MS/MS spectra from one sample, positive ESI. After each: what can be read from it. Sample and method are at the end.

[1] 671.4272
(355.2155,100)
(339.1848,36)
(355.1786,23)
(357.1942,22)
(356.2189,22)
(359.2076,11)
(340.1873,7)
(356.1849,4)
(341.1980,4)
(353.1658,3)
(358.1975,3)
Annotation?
Ranked ion formulas (unconfirmed): C38H59N2O8+ (score 0.11, explains 90%). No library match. Elutes at 2.9 min.

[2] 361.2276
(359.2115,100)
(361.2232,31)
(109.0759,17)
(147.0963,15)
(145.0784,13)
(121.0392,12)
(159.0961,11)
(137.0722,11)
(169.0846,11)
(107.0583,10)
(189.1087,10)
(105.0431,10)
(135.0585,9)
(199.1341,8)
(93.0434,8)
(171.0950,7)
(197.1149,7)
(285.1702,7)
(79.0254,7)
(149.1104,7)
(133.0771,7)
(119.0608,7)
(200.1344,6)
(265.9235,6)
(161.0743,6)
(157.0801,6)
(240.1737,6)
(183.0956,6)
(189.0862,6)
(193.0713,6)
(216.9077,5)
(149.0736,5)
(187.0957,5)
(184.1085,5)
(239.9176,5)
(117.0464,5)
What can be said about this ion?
Small ions: 119.0608 C7H7N2+, 109.0759 C6H9N2+. No confident formula. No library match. Elutes at 3.0 min.

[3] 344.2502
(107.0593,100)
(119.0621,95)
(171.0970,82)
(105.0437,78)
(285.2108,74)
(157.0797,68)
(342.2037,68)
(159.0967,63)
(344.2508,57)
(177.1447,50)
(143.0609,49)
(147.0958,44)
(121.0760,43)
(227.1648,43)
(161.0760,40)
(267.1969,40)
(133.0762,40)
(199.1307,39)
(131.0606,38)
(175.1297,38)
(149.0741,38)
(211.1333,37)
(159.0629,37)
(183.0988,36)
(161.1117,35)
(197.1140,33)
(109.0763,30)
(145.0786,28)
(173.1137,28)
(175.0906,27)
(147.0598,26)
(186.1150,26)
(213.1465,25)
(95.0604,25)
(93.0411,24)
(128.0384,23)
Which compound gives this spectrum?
Small ions: 143.0609 C9H7N2+, 131.0606 C8H7N2+, 121.0760 C7H9N2+, 109.0763 C6H9N2+, 95.0604 C5H7N2+. No confident formula. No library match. Elutes at 3.4 min.

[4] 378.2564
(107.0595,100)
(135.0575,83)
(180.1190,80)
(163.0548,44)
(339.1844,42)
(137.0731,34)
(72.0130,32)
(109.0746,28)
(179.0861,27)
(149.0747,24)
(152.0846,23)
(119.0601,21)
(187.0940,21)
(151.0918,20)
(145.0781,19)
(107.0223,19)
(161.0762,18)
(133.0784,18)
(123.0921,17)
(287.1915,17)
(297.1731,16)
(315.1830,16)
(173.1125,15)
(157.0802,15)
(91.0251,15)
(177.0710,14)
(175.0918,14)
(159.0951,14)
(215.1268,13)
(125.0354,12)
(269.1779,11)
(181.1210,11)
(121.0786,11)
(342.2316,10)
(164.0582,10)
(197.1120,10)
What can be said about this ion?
Losses from the precursor: C3H9NO2 to 287.1915. Small ions: 163.0548 C13H7+, 123.0921 C7H11N2+, 119.0601 C7H7N2+. No confident formula. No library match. Elutes at 3.7 min.

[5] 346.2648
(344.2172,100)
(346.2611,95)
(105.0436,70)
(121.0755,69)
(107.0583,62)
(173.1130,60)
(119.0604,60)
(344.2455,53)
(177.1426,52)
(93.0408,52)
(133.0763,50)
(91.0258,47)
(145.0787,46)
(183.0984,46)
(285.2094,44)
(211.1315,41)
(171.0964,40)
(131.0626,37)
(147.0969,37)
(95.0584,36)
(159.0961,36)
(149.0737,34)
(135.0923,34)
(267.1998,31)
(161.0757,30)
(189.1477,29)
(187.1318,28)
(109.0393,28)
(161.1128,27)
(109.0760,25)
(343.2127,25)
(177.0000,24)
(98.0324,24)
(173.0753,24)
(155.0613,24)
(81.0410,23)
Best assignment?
Small ions: 135.0923 C8H11N2+, 121.0755 C7H9N2+, 119.0604 C7H7N2+, 109.0760 C6H9N2+, 109.0393 C5H5N2O+. No confident formula. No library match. Elutes at 4.2 min.

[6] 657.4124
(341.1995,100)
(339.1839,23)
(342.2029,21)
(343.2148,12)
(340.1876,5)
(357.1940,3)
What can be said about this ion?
Ranked ion formulas (unconfirmed): C37H57N2O8+ (score 0.17, explains 95%). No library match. Elutes at 4.8 min.

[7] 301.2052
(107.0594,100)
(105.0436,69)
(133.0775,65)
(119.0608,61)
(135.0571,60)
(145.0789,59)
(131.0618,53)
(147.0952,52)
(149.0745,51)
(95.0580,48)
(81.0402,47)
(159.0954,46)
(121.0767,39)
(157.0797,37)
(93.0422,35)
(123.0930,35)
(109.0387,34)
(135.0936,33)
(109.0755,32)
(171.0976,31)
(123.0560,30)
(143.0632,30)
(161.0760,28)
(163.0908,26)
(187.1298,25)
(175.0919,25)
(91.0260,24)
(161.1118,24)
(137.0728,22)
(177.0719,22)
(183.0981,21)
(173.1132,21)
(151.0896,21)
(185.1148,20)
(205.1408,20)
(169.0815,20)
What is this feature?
Small ions: 109.0755 C6H9N2+. No confident formula. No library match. Elutes at 5.3 min.

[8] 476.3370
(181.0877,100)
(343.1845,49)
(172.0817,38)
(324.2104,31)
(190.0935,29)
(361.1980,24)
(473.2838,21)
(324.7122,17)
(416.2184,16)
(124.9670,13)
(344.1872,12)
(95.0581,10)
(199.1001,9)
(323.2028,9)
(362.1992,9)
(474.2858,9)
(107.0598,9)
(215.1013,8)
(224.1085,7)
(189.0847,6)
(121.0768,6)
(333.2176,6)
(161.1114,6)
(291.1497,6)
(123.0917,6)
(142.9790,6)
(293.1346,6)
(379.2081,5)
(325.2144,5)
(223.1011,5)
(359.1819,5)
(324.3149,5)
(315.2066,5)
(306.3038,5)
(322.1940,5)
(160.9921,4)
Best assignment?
Small ions: 123.0917 C7H11N2+, 107.0598 C6H7N2+. No confident formula. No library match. Elutes at 6.2 min.

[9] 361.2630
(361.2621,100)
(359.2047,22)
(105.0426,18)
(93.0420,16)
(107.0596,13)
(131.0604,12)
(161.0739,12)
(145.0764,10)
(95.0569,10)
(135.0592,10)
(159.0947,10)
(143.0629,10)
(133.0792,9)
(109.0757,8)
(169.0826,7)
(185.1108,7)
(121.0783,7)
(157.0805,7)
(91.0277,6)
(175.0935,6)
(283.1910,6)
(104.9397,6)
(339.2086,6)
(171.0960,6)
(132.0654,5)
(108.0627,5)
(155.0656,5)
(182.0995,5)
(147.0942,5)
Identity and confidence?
Small ions: 145.0764 C9H9N2+, 131.0604 C8H7N2+, 109.0757 C6H9N2+. No confident formula. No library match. Elutes at 7.8 min.

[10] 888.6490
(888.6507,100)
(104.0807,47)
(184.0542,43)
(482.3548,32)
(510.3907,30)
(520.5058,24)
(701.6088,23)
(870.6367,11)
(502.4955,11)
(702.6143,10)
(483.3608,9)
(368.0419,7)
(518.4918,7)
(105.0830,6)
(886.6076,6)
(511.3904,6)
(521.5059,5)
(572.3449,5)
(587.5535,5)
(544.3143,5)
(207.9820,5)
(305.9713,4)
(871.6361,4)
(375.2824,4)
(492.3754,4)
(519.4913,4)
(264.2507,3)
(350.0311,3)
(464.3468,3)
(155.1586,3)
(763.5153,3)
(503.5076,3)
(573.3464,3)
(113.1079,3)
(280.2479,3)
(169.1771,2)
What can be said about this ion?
Losses from the precursor: H2O to 870.6367. Small ions: 113.1079 C6H13N2+. No confident formula. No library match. Elutes at 8.1 min.

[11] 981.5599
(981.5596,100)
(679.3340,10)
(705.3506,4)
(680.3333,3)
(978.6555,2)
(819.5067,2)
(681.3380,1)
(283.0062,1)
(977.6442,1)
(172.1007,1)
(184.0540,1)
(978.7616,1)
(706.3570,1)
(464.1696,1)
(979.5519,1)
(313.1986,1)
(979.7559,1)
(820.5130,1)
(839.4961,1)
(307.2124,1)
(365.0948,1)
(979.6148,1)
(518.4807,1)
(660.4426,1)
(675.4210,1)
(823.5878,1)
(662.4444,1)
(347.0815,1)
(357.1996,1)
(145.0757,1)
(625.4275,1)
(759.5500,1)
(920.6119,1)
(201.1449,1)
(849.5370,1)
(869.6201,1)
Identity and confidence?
Losses from the precursor: C6H10O5 to 819.5067. Small ions: 145.0757 C9H9N2+. No confident formula. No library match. Elutes at 8.2 min.

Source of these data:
Species: Sarcophyton glaucum
Mass spectrometer: maXis
Sample: material: soft coral tissue, dried; genotype: clade F; method: C18 reverse phase, ESI positive, maXis; extract: dichloromethane-methanol (1:1); latitude and longitude as deposited: 7.26 N, 134.52 E
Study: Sarcophyton coral samples from Palau
Accession: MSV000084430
